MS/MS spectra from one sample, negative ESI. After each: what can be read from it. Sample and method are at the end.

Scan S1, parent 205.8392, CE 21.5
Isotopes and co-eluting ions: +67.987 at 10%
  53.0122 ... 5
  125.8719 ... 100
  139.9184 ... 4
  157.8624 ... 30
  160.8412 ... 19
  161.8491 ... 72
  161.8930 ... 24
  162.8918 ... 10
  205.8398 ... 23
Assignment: Likely inorganic or metal-containing ion. Observed at 0.4 min.

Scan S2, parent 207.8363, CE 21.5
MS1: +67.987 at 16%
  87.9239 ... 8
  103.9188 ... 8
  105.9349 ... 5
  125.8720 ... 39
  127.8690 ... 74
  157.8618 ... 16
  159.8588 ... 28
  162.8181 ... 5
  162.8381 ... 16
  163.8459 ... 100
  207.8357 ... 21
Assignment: Likely inorganic or metal-containing ion. Observed at 0.5 min.

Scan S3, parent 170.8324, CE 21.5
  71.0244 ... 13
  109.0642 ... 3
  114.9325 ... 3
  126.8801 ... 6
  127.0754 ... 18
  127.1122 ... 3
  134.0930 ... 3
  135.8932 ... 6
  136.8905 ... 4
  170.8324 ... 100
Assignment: Likely inorganic or metal-containing ion. This scan alone may not settle the call. Observed at 0.5 min.

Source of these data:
Organism: Solanum lycopersicum
MS platform: Thermo Q Exactive Plus Orbitrap
Method: C30 reversed phase, negative mode
Strain: Moneymaker
Treatment: control (no waterlogging)
Extract: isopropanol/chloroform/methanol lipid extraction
Material: roots
Sample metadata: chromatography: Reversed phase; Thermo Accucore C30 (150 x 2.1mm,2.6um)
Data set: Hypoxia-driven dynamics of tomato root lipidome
